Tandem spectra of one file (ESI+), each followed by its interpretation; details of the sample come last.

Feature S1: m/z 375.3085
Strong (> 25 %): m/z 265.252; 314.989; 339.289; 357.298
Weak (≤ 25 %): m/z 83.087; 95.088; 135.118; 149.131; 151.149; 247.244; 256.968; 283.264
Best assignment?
A weak lead: MG 18:0;O, C21H42O5, [M+H]+. Confidence 0.67. tR 1.3 min.
Peak formulas, by exact mass: 135.118 C10H15+; 151.149 C11H19+; 247.244 C18H31+ (loss of C3H12O5); 265.252 C18H33O+ (loss of C3H10O4); 283.264 C18H35O2+ (loss of C3H8O3); 339.289 C21H39O3+ (loss of 2 H2O); 357.298 C21H41O4+ (loss of H2O)

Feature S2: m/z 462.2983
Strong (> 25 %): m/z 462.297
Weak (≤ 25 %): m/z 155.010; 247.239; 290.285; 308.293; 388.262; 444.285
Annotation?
Best ion formula, uncertain: C23H45NO6P+. This ion alone may not settle the call. tR 1.7 min.

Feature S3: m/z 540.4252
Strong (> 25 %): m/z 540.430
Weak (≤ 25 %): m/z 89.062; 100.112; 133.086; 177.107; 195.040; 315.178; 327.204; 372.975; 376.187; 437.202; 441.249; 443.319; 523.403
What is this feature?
Best ion formula, uncertain: C31H58NO6+. This spectrum alone may not be enough to confirm it. Confidence 0.62. tR 1.6 min.
Peak formulas, by exact mass: 100.112 C6H14N+; 327.204 C17H29NO5+•; 523.403 C31H55O6+ (loss of NH3); 540.430 precursor

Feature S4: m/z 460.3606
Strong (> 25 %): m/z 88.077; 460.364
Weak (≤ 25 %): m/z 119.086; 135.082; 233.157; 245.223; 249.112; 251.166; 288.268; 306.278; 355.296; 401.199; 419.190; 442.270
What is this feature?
Small ions: 119.086 C9H11+, 88.077 C4H10NO+. tR 1.4 min.

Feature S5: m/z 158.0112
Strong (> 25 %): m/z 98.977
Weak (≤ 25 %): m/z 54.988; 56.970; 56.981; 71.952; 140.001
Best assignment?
Likely inorganic or metal-containing ion. Confidence 0.80. tR 1.3 min.

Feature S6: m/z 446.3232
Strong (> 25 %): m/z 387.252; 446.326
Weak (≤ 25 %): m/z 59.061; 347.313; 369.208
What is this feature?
Losses from the precursor: C3H9N to 387.252. Small ions: 59.061 C2H7N2+. tR 1.4 min.

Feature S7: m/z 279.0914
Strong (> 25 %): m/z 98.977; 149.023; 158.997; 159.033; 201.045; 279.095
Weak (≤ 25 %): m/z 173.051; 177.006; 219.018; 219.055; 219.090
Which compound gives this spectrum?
Likely metal adduct ion. Confidence 0.56. tR 1.4 min.

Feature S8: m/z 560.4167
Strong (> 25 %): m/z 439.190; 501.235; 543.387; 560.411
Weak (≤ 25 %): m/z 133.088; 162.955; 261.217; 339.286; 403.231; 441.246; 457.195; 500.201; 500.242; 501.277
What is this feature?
The ion is C30H58NO8+. This scan alone may not settle the call. tR 1.7 min.

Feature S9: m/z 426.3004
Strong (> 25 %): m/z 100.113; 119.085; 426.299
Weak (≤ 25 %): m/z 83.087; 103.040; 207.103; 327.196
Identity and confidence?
Best ion formula, uncertain: C27H40NO3+. Confidence 0.85. tR 1.6 min.
Peak formulas, by exact mass: 83.087 C6H11+; 100.113 C6H14N+; 103.040 C4H7O3+; 119.085 C9H11+; 207.103 C12H15O3+; 327.196 C21H27O3+ (loss of C6H13N); 426.299 precursor

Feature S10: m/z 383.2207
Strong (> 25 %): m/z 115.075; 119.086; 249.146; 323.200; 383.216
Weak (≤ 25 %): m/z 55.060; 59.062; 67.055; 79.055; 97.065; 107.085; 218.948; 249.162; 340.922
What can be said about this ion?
Best ion formula, uncertain: C24H31O4+. This scan alone may not settle the call. Confidence 0.85. tR 1.6 min.
Peak formulas, by exact mass: 67.055 C5H7+; 79.055 C6H7+; 97.065 C6H9O+; 115.075 C6H11O2+; 119.086 C9H11+; 323.200 C22H27O2+ (loss of C2H4O2)

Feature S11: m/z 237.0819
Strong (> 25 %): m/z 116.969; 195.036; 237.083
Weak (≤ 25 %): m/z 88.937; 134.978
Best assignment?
Probably not a sample metabolite as such: calcium adduct ion, CaC8H21O3S+. Confidence 0.93. tR 1.6 min.

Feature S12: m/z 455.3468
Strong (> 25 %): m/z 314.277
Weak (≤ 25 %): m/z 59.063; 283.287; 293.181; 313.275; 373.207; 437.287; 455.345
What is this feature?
The ion is C25H47N2O5+. This ion alone may not settle the call. tR 1.7 min.

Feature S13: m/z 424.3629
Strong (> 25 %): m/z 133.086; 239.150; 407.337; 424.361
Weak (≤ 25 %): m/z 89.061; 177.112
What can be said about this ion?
Likely Laureth-5, CCCCCCCCCCCCOCCOCCOCCOCCOCCO or a close isomer (C22H46O6, [M+NH4]+). Likely class: Organooxygen compounds. Confidence 0.78. tR 1.8 min.
Chance of each structure for C22H46O6 [M+NH4]+: 0.78 Laureth-5, CCCCCCCCCCCCOCCOCCOCCOCCOCCO; 0.04 CCCCCCCCCCC(C)OCCOCCOCCOCCOCCO; 0.18 other
Peak formulas, by exact mass: 239.150 C10H23O6+ (loss of C12H27N); 407.337 C22H47O6+ (loss of NH3); 424.361 precursor

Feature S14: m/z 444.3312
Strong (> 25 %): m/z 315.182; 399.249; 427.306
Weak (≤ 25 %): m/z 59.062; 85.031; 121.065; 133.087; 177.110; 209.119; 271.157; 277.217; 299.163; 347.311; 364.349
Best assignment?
[M+NH4]+ of C24H42O6; best candidate, uncertain: CC(C)(C)CC(C)(C)c1ccc(OCCOCCOCCOCCOCCO)cc1. Likely class: Benzene and substituted derivatives. This scan alone may not settle the call. Confidence 0.70. tR 1.3 min.
Chance of each structure for C24H42O6 [M+NH4]+: 0.70 CC(C)(C)CC(C)(C)c1ccc(OCCOCCOCCOCCOCCO)cc1; 0.03 CCCCCC(C)(C)c1ccc(OCCOCCOCCOCCOCCO)cc1; 0.27 other
Peak formulas, by exact mass: 121.065 C8H9O+; 209.119 C12H17O3+; 271.157 C14H23O5+ (loss of C10H23NO); 315.182 C16H27O6+ (loss of C8H19N); 427.306 C24H43O6+ (loss of NH3)

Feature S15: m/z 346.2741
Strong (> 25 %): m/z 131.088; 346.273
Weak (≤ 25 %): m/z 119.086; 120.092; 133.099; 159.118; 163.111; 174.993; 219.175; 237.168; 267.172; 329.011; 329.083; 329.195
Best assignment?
The ion is C22H36NO2+. This scan alone may not settle the call. tR 1.7 min.

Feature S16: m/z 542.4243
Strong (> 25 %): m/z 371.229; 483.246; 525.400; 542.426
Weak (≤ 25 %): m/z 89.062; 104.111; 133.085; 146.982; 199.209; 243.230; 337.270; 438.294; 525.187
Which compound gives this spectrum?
The ion is C27H60NO9+. This scan alone may not settle the call. tR 1.4 min.

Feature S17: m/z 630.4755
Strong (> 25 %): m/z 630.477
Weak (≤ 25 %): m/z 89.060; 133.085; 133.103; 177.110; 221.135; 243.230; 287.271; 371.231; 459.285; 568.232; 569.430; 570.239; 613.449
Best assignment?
Best ion formula, uncertain: C31H68NO11+. This spectrum alone may not be enough to confirm it. tR 1.4 min.

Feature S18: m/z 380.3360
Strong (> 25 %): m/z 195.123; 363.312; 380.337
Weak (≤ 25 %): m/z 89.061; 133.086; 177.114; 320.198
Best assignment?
Likely 3,6,9,12-Tetraoxatetracosan-1-ol, CCCCCCCCCCCCOCCOCCOCCOCCO or a close isomer (C20H42O5, [M+NH4]+). Likely class: Organooxygen compounds. Confidence 0.79. tR 1.9 min.
Chance of each structure for C20H42O5 [M+NH4]+: 0.79 3,6,9,12-Tetraoxatetracosan-1-ol, CCCCCCCCCCCCOCCOCCOCCOCCO; 0.04 2-[2-[2-[2-(3-methylundecoxy)ethoxy]ethoxy]ethoxy]ethanol, CCCCCCCCC(C)CCOCCOCCOCCOCCO; 0.17 other
Peak formulas, by exact mass: 195.123 C8H19O5+ (loss of C12H27N); 363.312 C20H43O5+ (loss of NH3); 380.337 precursor

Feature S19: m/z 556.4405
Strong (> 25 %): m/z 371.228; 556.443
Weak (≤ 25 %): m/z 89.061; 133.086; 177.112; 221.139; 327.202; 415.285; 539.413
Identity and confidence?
Likely Octaethylene glycol monododecyl ether, CCCCCCCCCCCCOCCOCCOCCOCCOCCOCCOCCOCCO or a close isomer (C28H58O9, [M+NH4]+). Likely class: Organooxygen compounds. Confidence 0.71. tR 1.6 min.
Chance of each structure for C28H58O9 [M+NH4]+: 0.71 Octaethylene glycol monododecyl ether, CCCCCCCCCCCCOCCOCCOCCOCCOCCOCCOCCOCCO; 0.29 other
Peak formulas, by exact mass: 89.061 C4H9O2+; 133.086 C6H13O3+; 177.112 C8H17O4+; 221.139 C10H21O5+; 327.202 C14H31O8+; 371.228 C16H35O9+ (loss of C12H27N); 539.413 C28H59O9+ (loss of NH3); 556.443 precursor

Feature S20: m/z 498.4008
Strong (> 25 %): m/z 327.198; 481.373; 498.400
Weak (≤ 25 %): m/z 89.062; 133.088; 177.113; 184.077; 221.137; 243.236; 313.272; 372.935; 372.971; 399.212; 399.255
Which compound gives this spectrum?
The ion is C25H56NO8+. This scan alone may not settle the call. tR 1.4 min.

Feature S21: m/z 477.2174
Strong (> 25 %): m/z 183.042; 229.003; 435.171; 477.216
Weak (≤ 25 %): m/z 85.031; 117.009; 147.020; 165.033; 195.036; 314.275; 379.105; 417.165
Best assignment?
Best ion formula, uncertain: C22H39O7P2+. Confidence 0.74. tR 1.9 min.
Peak formulas, by exact mass: 229.003 C5H11O6P2+; 435.171 C19H33O7P2+ (loss of C3H6); 477.216 precursor

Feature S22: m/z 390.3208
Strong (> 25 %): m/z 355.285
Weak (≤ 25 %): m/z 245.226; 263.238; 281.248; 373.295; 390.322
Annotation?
Ion C21H44NO5+, likely [M+NH4]+ of C21H40O5; structure open. Likely class: Glycerolipids. Confidence 0.99. tR 1.4 min.
Peak formulas, by exact mass: 245.226 C18H29+ (loss of C3H15NO5); 263.238 C18H31O+ (loss of C3H13NO4); 281.248 C18H33O2+ (loss of C3H11NO3); 355.285 C21H39O4+ (loss of H2O + NH3); 373.295 C21H41O5+ (loss of NH3); 390.322 precursor

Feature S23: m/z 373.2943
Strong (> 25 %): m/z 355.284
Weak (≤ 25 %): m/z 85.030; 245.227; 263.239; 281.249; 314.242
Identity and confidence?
A weak lead: MG 18:1;O, C21H40O5, [M+H]+. Confidence 0.66. tR 1.3 min.
Peak formulas, by exact mass: 245.227 C18H29+ (loss of C3H12O5); 263.239 C18H31O+ (loss of C3H10O4); 281.249 C18H33O2+ (loss of C3H8O3); 355.284 C21H39O4+ (loss of H2O)

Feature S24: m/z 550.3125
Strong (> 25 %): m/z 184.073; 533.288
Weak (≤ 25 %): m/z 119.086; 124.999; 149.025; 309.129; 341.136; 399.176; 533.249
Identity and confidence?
Losses from the precursor: NH3 to 533.288. Small ions: 119.086 C9H11+. Tentative formulas, best first: C28H44N3O8+ 0.22; C25H48N3O8S+ 0.17. tR 1.9 min.

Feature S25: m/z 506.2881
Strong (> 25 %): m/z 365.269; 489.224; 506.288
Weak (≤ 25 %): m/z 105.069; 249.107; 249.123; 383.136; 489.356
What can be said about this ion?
Best ion formula, uncertain: C24H45NO8P+. Confidence 0.69. tR 1.5 min.
Peak formulas, by exact mass: 365.269 C22H37O4+ (loss of C2H8NO4P); 506.288 precursor

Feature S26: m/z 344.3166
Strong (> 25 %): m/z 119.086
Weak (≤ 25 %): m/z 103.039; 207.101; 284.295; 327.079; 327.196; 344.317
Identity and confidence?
Best ion formula, uncertain: C20H42NO3+. Confidence 0.61. tR 1.6 min.
Peak formulas, by exact mass: 103.039 C4H7O3+; 119.086 C9H11+; 284.295 C18H38NO+ (loss of C2H4O2); 344.317 precursor

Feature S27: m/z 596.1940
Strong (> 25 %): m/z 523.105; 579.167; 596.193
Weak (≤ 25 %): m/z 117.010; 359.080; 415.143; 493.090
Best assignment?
Tentative formulas, best first: C34H31ClN3O5+ 0.09. tR 1.5 min.

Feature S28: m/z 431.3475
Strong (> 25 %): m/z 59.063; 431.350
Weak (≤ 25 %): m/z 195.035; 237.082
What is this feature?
The ion is C23H47N2O5+. This ion alone may not settle the call. Some main peaks are unassigned, so the spectrum may be mixed. tR 1.3 min.

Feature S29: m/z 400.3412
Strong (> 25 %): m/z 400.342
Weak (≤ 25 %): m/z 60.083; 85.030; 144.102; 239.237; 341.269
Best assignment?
The ion is C23H46NO4+. Likely class: Fatty Acyls. Confidence 1.00. tR 1.7 min.
Peak formulas, by exact mass: 144.102 C7H14NO2+; 239.237 C16H31O+ (loss of C7H15NO3); 341.269 C20H37O4+ (loss of C3H9N); 400.342 precursor

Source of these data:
Organism or sample type: Mus musculus
Method: QTOF positive mode
Strain: BTBR
Treatment: control diet
Genotype: wild type
Time: 36 weeks of age
Material: sciatic nerve
Study: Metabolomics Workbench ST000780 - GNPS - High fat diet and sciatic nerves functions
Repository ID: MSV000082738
